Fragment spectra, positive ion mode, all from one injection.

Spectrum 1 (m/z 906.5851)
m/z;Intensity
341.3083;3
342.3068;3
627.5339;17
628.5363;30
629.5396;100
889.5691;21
Ion formula probably C47H87NO13P+. The selected precursor is its M+2 isotope peak. (p = 0.57). RT = 353 s

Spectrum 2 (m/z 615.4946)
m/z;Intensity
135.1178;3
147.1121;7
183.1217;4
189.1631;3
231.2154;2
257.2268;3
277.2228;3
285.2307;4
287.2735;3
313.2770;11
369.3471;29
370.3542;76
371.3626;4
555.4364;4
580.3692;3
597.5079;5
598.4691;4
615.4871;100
Formula candidates: C34H67N2O7+ (75% of fragment height). If right, neutral C34H63NO7, [M+NH4]+. Assuming C34H67N2O7+: fragments: 598.4691 C34H64NO7+, 555.4364 C31H59N2O6+, 371.3626 C22H47N2O2+, 369.3471 C22H45N2O2+, 257.2268 C19H29+, 147.1121 C6H15N2O2+. RT = 368 s

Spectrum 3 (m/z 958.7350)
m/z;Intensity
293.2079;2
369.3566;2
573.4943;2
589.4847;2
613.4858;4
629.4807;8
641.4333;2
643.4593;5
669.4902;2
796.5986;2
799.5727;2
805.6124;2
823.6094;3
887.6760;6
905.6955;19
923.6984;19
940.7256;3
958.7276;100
Mass differences fit H2O to 940.7256, H2O + NH3 to 923.6984. RT = 392 s

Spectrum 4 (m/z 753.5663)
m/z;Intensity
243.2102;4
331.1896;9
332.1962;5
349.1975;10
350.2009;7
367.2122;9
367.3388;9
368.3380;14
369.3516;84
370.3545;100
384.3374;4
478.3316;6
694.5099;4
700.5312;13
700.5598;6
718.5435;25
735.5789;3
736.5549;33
Ion formula probably C47H77O7+. Another ion of the same compound would help confirm this. RT = 399 s

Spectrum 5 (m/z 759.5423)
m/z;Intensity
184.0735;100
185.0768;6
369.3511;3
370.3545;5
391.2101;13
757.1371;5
Likely formula C44H75N2O6P ([M+H]+, ion C44H76N2O6P+). (p = 0.81). RT = 424 s.
Peak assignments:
  184.0735 = C5H15NO4P+

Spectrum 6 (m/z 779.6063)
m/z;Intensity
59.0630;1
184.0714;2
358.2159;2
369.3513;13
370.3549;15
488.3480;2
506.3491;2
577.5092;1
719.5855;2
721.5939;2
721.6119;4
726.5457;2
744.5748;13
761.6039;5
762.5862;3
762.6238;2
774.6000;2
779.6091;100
Mass differences fit H2O + NH3 to 744.5748, C2H4O2 to 719.5855. RT = 425 s

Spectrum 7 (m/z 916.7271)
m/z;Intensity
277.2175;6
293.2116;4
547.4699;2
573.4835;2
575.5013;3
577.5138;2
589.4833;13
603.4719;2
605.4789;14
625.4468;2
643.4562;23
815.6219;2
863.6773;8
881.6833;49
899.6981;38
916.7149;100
Ion formula probably C55H98NO9+. RT = 450 s.
Peak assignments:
  916.7149 = C55H98NO9+ (precursor)
  899.6981 = C55H95O9+ (loss of NH3)
  881.6833 = C55H93O8+ (loss of H2O + NH3)
  863.6773 = C55H91O7+ (loss of 2 H2O + NH3)
  643.4562 = C39H63O7+
  605.4789 = C37H65O6+
  589.4833 = C37H65O5+
  575.5013 = C37H67O4+
  547.4699 = C35H63O4+
  293.2116 = C18H29O3+
  277.2175 = C18H29O2+

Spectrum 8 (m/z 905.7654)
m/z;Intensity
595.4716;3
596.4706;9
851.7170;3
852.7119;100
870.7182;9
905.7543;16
Ion formula probably C55H102NO8+. The selected precursor is its M+1 isotope peak. (p = 0.85). RT = 466 s

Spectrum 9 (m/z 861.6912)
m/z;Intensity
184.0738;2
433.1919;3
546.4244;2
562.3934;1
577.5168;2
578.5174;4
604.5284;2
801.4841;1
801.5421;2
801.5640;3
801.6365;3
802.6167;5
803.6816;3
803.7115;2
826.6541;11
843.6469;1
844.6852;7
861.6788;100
Mass differences fit H2O + NH3 to 826.6541, C3H9N to 802.6167. RT = 476 s

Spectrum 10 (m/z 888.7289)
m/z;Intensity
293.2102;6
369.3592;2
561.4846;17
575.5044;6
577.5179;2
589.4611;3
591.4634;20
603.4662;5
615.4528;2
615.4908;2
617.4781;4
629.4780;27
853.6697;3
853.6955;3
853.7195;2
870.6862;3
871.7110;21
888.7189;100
Ion formula probably C54H98NO8+. RT = 510 s.
Peak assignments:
  853.6955 = C54H93O7+ (loss of H2O + NH3)
  629.4780 = C39H65O6+
  617.4781 = C38H65O6+
  603.4662 = C37H63O6+
  591.4634 = C36H63O6+
  577.5179 = C37H69O4+
  575.5044 = C37H67O4+
  293.2102 = C18H29O3+

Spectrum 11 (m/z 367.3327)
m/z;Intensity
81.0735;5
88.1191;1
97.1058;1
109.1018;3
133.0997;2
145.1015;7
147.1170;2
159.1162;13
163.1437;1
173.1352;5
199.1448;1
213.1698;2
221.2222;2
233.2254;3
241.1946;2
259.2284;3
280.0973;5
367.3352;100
Fragments with one fitting formula: 163.1437 C7H19N2O2+, 147.1170 C11H15+, 145.1015 C11H13+, 109.1018 C8H13+. RT = 526 s

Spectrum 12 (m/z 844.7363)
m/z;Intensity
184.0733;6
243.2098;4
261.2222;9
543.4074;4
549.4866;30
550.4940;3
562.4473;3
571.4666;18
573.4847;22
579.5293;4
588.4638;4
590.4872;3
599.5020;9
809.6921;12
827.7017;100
Ion formula C53H98NO6+; adduct and structure open. RT = 543 s

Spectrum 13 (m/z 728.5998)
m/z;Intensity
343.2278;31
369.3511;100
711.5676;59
Tentatively the lipid CE 22:7;O (C49H74O3, [M+NH4]+). (p = 0.54). RT = 560 s.
Peak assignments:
  711.5676 = C49H75O3+ (loss of NH3)
  369.3511 = C27H45+
  343.2278 = C22H31O3+

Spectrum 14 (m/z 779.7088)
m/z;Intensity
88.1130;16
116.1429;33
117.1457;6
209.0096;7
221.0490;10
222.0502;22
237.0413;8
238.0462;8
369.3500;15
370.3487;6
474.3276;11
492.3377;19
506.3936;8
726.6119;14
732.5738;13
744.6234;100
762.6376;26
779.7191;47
Fragments with one fitting formula: 116.1429 C7H18N+, 88.1130 C5H14N+. RT = 570 s

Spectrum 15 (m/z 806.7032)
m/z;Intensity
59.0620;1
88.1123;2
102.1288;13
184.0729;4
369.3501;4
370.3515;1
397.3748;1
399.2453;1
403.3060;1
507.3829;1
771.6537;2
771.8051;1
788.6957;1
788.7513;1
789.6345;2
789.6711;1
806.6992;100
Fragments with one fitting formula: 102.1288 C6H16N+, 88.1123 C5H14N+. RT = 576 s

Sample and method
Sample origin: Rattus norvegicus
Study design: Plasma metabolomics of high and low capacity running rats fed ad libitum or calorie restricted (40%) for one year. Animals were sampled fed or fasted. The aim is to link caloric restriction effects to intrinsic oxidative capacity.
Genotype: high capacity runner
Material: plasma
Feeding state: Fed
Treatment: ad libitum feeding
Method: reversed phase LC-QTOF
Time: 52 weeks of diet
Dataset: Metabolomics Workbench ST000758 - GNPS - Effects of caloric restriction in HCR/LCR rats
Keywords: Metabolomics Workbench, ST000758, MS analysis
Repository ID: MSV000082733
